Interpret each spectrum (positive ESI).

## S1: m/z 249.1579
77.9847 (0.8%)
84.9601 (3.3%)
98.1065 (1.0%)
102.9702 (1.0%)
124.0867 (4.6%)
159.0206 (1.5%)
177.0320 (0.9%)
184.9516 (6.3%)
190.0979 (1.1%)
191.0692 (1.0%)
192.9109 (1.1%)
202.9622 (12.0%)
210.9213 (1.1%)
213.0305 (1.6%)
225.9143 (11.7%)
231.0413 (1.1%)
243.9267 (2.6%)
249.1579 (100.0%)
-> Composition C12H22N2NaO2+; not identified further. This ion alone may not settle the call. Elutes at 798 s.

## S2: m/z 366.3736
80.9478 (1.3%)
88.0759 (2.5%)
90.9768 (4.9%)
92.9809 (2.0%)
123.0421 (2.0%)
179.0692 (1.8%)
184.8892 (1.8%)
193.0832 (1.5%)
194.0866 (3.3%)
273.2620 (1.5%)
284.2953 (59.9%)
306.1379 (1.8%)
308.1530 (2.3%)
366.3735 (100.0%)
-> Ion formula probably C24H48NO+. Elutes at 785 s.
Possible structures for C24H47NO [M+H]+ (probability): N-cyclohexyloctadecanamide, CCCCCCCCCCCCCCCCCC(=O)NC1CCCCC1, p=11%; not listed, p=89%
Assigned peaks: 88.0759 C4H10NO+; 284.2953 C18H38NO+ loss of C6H10; 366.3735 C24H48NO+ (precursor)

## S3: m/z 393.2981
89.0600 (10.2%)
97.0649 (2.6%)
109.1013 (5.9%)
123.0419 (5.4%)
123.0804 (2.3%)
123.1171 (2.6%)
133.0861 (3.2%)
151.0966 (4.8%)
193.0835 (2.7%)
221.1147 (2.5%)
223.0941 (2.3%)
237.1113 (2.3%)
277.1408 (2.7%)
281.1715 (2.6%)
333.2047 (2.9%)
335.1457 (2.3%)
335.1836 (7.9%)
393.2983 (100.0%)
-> Fragments with one fitting formula: 151.0966 C6H15O4+, 133.0861 C6H13O3+, 123.1171 C9H15+, 109.1013 C8H13+, 97.0649 C6H9O+, 89.0600 C4H9O2+. Commonly read as 133.0861 (polyethylene glycol unit), 89.0600 (polyethylene glycol unit), though other structures fit. Elutes at 714 s.

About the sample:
Source given for the study: Coral
Mass spectrometer: Q Exactive
Data set: Coral Organelles
